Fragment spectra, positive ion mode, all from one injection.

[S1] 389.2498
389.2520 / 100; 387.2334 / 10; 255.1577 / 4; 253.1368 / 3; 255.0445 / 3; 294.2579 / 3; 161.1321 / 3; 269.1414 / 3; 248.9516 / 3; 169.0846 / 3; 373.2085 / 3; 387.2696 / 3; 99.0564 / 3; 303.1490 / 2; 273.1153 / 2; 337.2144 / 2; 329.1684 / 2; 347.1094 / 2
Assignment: Small ions: 161.1321 C12H17+, 99.0564 C4H7N2O+. Eluted at 418 s.

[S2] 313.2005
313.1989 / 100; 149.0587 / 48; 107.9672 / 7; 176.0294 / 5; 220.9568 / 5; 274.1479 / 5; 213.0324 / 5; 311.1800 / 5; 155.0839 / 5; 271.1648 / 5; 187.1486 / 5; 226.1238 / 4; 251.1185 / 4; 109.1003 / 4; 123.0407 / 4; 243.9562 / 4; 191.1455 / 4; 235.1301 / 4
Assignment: Best ion formula, uncertain: C17H29O5+. Estimated probability 0.81. Eluted at 437 s.
Possible structures for C17H28O5 [M+H]+ (probability): Arteether, CCOC1OC2OC3(C)CCC4C(C)CCC(C1C)C24OO3 24%; COC1OC2OC3(C)CCC4C(C)CCC(C1(C)C)C24OO3 3%; something else 73%
Fragment ions: 109.1003: C8H13+; 149.0587: C9H9O2+ loss of C8H20O3; 187.1486: C14H19+ loss of C3H10O5; 313.1989: C17H29O5+ (precursor)

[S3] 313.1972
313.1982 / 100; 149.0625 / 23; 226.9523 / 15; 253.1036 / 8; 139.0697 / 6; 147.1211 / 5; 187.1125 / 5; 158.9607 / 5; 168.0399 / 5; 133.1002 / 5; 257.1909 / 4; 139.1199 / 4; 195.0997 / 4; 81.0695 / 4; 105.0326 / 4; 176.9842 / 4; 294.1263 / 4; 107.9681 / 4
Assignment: Small ions: 81.0695 C6H9+. Eluted at 491 s.

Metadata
Instrument: maXis
Run type: blank
Data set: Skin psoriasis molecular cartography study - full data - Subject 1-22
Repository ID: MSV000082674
